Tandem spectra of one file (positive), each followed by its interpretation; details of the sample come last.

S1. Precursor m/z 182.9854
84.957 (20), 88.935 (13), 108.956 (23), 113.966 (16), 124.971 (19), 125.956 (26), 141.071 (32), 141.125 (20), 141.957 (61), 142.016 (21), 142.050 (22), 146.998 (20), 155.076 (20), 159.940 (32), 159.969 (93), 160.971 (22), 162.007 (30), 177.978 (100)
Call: Reads as inorganic or metal-containing ion. This scan alone may not settle the call. Confidence 0.77. RT 1.0 min.

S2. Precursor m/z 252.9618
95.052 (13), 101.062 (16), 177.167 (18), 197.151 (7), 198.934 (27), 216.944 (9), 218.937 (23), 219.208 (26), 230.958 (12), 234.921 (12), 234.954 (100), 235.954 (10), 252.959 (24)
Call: Reads as inorganic or metal-containing ion. This scan alone may not settle the call. Confidence 0.77. RT 1.1 min.

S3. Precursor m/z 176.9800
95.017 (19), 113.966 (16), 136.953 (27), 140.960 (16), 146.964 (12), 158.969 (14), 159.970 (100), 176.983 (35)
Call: Best ion formula, uncertain: C6H2NaO5+. This ion alone may not settle the call. Much of the strong signal is not assigned to this ion. RT 1.2 min.

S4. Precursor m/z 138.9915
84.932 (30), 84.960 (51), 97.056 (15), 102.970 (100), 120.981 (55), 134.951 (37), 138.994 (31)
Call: Reads as calcium adduct ion (CaCH7O5+). Confidence 0.79. RT 1.3 min.

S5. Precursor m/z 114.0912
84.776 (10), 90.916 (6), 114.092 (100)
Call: Ion formula C6H12NO+; adduct and structure open. This scan alone may not settle the call. RT 1.4 min.

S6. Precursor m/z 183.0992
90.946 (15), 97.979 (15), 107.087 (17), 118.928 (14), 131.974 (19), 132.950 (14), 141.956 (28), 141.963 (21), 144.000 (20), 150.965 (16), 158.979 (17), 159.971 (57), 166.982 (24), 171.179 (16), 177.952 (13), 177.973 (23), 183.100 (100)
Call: Best ion formula, uncertain: C8H16NaO3+. This scan alone may not settle the call. Much of the strong signal is not assigned to this ion. RT 1.4 min.

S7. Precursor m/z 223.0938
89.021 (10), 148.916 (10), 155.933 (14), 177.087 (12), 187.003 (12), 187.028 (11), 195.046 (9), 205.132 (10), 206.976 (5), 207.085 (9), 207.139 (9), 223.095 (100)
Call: Ion formula C10H16NaO4+; adduct and structure open. This scan alone may not settle the call. RT 2.0 min.

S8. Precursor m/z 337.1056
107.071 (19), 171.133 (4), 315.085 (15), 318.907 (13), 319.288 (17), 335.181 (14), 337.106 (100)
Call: Ion formula C18H18NaO5+; adduct and structure open. This ion alone may not settle the call. RT 2.0 min.

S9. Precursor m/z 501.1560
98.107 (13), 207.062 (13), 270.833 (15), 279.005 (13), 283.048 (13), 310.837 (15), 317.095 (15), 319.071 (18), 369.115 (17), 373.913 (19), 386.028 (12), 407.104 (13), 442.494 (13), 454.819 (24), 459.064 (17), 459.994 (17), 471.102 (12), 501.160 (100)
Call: Ion formula C20H30NaO13+; adduct and structure open. This ion alone may not settle the call. Much of the strong signal is not assigned to this ion. RT 2.2 min.

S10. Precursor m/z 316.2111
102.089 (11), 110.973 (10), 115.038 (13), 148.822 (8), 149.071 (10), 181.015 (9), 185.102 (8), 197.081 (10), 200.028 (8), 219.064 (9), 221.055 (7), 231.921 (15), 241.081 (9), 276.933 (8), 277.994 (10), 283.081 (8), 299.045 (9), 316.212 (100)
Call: Best ion formula, uncertain: C16H30NO5+. This scan alone may not settle the call. RT 2.2 min.

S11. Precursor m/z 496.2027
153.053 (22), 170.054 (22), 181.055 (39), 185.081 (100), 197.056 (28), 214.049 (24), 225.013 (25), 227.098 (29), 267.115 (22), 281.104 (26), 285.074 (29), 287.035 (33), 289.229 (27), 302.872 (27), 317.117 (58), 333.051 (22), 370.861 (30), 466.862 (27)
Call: Ion formula C20H34NO13+; adduct and structure open. This scan alone may not settle the call. Confidence 0.94. RT 2.3 min.
Assigned peaks: 214.049 C12H8NO3+; 185.081 C9H13O4+; 153.053 C8H9O3+

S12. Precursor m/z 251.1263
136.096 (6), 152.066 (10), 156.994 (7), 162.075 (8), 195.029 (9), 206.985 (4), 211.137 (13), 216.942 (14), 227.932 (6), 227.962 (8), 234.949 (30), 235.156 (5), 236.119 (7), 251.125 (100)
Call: Best ion formula, uncertain: C12H20NaO4+. This scan alone may not settle the call. RT 2.4 min.

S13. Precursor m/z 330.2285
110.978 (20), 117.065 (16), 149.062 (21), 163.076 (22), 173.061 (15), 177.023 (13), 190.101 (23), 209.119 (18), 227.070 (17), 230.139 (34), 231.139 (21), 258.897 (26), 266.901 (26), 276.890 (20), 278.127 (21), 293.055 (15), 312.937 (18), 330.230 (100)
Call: Best ion formula, uncertain: C17H32NO5+. This scan alone may not settle the call. RT 2.4 min.

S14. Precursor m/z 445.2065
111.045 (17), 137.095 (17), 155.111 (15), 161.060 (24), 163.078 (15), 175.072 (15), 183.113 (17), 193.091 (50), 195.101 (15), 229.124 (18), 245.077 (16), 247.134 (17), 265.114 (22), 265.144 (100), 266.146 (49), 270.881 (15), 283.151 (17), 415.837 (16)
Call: Best ion formula, uncertain: C21H33O10+. Much of the strong signal is not assigned to this ion. RT 2.5 min.

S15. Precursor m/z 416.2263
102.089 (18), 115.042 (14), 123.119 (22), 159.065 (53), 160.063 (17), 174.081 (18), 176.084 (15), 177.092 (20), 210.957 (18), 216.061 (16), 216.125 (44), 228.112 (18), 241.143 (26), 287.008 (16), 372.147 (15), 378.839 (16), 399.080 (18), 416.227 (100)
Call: Ion formula C20H34NO8+; adduct and structure open. This scan alone may not settle the call. RT 2.6 min.

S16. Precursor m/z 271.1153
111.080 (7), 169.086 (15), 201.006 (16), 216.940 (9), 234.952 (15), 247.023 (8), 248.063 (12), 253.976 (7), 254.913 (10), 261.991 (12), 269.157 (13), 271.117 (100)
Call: Ion formula C11H20NaO6+; adduct and structure open. This ion alone may not settle the call. RT 2.6 min.

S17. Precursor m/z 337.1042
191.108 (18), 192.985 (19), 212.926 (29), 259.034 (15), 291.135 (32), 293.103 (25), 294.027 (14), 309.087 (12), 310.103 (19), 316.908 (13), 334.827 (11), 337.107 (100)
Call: Best ion formula, uncertain: C18H18NaO5+. This ion alone may not settle the call. RT 2.6 min.

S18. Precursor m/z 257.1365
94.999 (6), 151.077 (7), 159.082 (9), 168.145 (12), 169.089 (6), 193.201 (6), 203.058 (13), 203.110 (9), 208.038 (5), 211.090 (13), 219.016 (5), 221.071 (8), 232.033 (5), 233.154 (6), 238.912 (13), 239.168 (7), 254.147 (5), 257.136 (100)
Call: Best ion formula, uncertain: C11H22NaO5+. This ion alone may not settle the call. RT 2.7 min.

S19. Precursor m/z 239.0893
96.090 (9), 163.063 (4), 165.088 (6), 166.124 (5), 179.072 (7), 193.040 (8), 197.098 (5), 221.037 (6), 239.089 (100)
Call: Best ion formula, uncertain: C10H16NaO5+. This ion alone may not settle the call. RT 2.7 min.

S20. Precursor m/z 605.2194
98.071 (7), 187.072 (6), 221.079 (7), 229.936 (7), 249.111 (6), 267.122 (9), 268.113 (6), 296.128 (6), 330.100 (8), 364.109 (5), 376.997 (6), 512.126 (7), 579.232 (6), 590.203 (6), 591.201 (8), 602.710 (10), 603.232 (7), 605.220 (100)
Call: Best ion formula, uncertain: C28H38NaO13+. This scan alone may not settle the call. RT 2.7 min.

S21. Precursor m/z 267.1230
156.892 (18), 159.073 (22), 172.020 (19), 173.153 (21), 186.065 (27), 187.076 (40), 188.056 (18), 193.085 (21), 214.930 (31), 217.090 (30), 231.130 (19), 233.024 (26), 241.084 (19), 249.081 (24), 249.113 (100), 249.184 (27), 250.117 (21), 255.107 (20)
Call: Best ion formula, uncertain: C14H19O5+. RT 2.7 min.

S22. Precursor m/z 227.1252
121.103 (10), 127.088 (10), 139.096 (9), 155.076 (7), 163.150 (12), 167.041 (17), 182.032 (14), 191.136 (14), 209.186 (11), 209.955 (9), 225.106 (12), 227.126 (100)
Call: Best ion formula, uncertain: C10H20NaO4+. This ion alone may not settle the call. RT 2.7 min.

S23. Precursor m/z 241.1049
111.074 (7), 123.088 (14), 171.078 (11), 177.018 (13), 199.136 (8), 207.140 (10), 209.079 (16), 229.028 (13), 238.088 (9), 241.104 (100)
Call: Best ion formula, uncertain: C10H18NaO5+. This ion alone may not settle the call. RT 2.8 min.

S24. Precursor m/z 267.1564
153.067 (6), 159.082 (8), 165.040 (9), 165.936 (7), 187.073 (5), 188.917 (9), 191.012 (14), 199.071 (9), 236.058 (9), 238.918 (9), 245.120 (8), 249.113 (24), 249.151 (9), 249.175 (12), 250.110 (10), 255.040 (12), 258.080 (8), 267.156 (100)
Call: Best ion formula, uncertain: C15H23O4+. This scan alone may not settle the call. RT 2.9 min.

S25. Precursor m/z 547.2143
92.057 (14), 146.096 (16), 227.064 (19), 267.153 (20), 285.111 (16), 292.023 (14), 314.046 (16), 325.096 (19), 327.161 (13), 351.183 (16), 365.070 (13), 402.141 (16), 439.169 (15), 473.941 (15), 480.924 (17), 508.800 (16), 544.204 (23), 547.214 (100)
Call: Best ion formula, uncertain: C26H36NaO11+. This ion alone may not settle the call. RT 3.0 min.

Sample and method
Instrument: maXis
Method: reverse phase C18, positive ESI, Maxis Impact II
Run type: blank
Study: Lululemon clothes study
